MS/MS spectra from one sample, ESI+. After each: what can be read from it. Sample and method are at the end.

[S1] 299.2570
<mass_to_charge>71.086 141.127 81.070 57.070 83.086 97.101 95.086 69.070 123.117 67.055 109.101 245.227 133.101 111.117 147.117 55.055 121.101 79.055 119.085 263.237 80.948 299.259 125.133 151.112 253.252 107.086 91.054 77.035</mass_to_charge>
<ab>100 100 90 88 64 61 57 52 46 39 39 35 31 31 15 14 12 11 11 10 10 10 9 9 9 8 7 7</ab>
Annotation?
Likely formula C18H34O3 ([M+H]+, ion C18H35O3+). Estimated probability 0.81. Eluted at 8.1 min.
Peaks: 55.055 C4H7+; 57.070 C4H9+; 67.055 C5H7+; 69.070 C5H9+; 71.086 C5H11+; 79.055 C6H7+; 81.070 C6H9+; 83.086 C6H11+; 91.054 C7H7+; 95.086 C7H11+; 97.101 C7H13+; 107.086 C8H11+ loss of C10H24O3; 109.101 C8H13+ loss of C10H22O3; 111.117 C8H15+ loss of C10H20O3; 119.085 C9H11+ loss of C9H24O3; 121.101 C9H13+ loss of C9H22O3; 123.117 C9H15+ loss of C9H20O3; 125.133 C9H17+ loss of C9H18O3; 133.101 C10H13+ loss of C8H22O3; 141.127 C9H17O+ loss of C9H18O2; 147.117 C11H15+ loss of C7H20O3; 151.112 C10H15O+ loss of C8H20O2; 245.227 C18H29+ loss of 3 H2O; 253.252 C17H33O+ loss of CH2O2; 263.237 C18H31O+ loss of 2 H2O; 299.259 C18H35O3+ precursor
Ranked candidates for C18H34O3 [M+H]+: 9-Oxooctadecanoic acid, CCCCCCCCCC(=O)CCCCCCCC(=O)O, p=0.30; 10-Oxooctadecanoic acid, CCCCCCCCC(=O)CCCCCCCCC(=O)O, p=0.05; FA 18:1+1O, CCCCCCCCC1OC1CCCCCCCC(=O)O, p=0.04; something else, p=0.61

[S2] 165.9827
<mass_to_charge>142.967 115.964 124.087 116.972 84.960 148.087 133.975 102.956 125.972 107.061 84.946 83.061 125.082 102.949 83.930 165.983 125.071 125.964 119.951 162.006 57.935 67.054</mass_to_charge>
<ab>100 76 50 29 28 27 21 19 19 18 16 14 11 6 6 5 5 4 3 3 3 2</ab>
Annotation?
Reads as inorganic or metal-containing ion. Estimated probability 0.80. Eluted at 8.2 min.

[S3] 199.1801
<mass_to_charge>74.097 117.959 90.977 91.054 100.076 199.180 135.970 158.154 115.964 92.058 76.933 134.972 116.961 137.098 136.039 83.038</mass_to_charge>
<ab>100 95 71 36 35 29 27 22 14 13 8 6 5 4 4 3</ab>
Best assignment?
Ion formula probably C11H23N2O+. Eluted at 8.2 min.

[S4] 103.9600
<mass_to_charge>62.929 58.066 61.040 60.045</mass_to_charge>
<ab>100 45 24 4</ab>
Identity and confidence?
Reads as inorganic or metal-containing ion. This scan alone may not settle the call. Estimated probability 0.78. Eluted at 8.2 min.

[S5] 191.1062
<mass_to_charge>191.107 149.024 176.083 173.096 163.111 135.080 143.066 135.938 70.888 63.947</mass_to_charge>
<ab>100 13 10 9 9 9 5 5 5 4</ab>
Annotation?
Ion formula C12H15O2+; adduct and structure open. This scan alone may not settle the call. Estimated probability 0.98. Eluted at 8.2 min.
Peaks: 135.080 C9H11O+ loss of C3H4O; 163.111 C11H15O+ loss of CO; 173.096 C12H13O+ loss of H2O; 176.083 C11H12O2+•; 191.107 C12H15O2+ precursor
Ranked candidates for C12H14O2 [M+H]+: Precocene I, COc1ccc2c(c1)OC(C)(C)C=C2, p=0.37; 8-methoxy-6-methyl-3,4-dihydro-2H-naphthalen-1-one, COc1cc(C)cc2c1C(=O)CCC2, p=0.10; 2,2,3,5-tetramethyl-1-benzofuran-4-one, CC1=CC=C2OC(C)(C)C(C)=C2C1=O, p=0.04; something else, p=0.49

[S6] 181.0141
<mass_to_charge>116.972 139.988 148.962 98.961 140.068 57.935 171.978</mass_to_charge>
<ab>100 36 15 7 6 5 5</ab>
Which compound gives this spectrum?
Reads as inorganic or metal-containing ion. Estimated probability 0.80. Eluted at 8.3 min.

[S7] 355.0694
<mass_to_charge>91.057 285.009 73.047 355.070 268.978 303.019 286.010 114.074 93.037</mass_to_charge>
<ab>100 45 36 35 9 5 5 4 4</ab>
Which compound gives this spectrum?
Reads as siloxane background ion. Estimated probability 0.95. Eluted at 8.3 min.

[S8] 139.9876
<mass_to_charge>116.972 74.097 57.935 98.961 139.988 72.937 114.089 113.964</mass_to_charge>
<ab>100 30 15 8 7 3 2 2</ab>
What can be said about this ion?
Reads as inorganic or metal-containing ion. This scan alone may not settle the call. Estimated probability 0.78. Eluted at 8.3 min.

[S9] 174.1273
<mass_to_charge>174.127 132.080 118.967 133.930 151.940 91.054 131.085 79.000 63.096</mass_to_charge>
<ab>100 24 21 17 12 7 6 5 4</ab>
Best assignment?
Likely formula C12H15N ([M+H]+, ion C12H16N+). Eluted at 8.3 min.

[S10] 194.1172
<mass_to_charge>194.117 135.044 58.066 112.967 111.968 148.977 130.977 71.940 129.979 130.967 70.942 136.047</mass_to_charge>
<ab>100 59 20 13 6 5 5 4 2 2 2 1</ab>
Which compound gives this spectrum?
Likely formula C11H16NO2 ([M]+, ion C11H16NO2+). Estimated probability 0.74. Eluted at 8.4 min.
Peaks: 58.066 C3H8N+ loss of C8H8O2; 135.044 C8H7O2+ loss of C3H9N; 194.117 C11H16NO2+ precursor
Ranked candidates for C11H16NO2 [M]+: (4-carboxyphenyl)methyl-trimethylazanium, C[N+](C)(C)Cc1ccc(C(=O)O)cc1, p=0.53; something else, p=0.47

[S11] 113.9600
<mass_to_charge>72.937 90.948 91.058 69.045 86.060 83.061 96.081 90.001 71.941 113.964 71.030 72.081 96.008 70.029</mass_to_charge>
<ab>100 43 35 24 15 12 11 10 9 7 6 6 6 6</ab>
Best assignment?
Reads as inorganic or metal-containing ion. This scan alone may not settle the call. Estimated probability 0.77. Eluted at 8.5 min.

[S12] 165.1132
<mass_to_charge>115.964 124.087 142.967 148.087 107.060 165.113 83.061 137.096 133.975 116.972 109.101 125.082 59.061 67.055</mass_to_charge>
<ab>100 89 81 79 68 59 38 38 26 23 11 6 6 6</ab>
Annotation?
Ion formula probably C8H13N4+. Eluted at 8.5 min.

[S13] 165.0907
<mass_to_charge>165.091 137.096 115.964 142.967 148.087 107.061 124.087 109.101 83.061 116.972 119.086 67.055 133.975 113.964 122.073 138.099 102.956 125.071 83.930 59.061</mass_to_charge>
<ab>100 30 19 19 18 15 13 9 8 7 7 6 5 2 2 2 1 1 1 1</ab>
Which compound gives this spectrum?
[M+H]+ of C10H12O2; best candidate, uncertain: Duroquinone, CC1=C(C)C(=O)C(C)=C(C)C1=O. Eluted at 8.5 min.

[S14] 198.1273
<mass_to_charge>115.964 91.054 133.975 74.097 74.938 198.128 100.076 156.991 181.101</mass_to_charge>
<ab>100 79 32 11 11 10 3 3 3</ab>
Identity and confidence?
Ion formula C14H16N+; adduct and structure open. Some main peaks are unassigned, so the spectrum may be mixed. Eluted at 8.5 min.

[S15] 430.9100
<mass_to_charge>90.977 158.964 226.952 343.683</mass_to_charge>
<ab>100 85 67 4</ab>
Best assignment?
Reads as inorganic or metal-containing ion. Estimated probability 0.80. Eluted at 8.5 min.

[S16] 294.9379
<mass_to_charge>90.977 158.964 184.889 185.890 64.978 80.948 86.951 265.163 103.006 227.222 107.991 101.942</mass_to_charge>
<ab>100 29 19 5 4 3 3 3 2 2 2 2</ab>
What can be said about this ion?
Reads as inorganic or metal-containing ion. Estimated probability 0.80. Eluted at 8.5 min.

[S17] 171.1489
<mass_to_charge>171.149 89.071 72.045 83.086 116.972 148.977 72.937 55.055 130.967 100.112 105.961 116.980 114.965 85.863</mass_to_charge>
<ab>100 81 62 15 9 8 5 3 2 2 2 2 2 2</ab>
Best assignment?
[M+H]+ of C9H18N2O; best candidate, uncertain: 3-Cyclohexyl-1,1-dimethylurea, CN(C)C(=O)NC1CCCCC1. Estimated probability 0.58. Eluted at 8.6 min.
Peaks: 55.055 C4H7+ loss of C5H12N2O; 72.045 C3H6NO+ loss of C6H13N; 83.086 C6H11+ loss of C3H8N2O; 89.071 C3H9N2O+ loss of C6H10; 171.149 C9H19N2O+ precursor
Ranked candidates for C9H18N2O [M+H]+: 3-Cyclohexyl-1,1-dimethylurea, CN(C)C(=O)NC1CCCCC1, p=0.58; something else, p=0.42

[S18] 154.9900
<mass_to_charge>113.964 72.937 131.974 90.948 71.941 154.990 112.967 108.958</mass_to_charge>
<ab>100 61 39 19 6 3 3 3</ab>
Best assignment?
Reads as inorganic or metal-containing ion. Estimated probability 0.80. Eluted at 8.7 min.

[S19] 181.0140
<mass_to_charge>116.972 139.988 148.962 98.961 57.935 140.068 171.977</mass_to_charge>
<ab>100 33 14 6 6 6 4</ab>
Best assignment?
Reads as inorganic or metal-containing ion. Estimated probability 0.80. Eluted at 8.8 min.

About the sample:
Organism or sample type: Rattus norvegicus
Acquired on: Q Exactive
Preparation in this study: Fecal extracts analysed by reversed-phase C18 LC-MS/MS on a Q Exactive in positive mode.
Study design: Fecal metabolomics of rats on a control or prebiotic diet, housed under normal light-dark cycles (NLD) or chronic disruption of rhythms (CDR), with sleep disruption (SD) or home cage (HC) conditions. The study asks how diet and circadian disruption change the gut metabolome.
Sample: treatment: control diet; material: feces
Project: ONR Primary - Rat - fecal
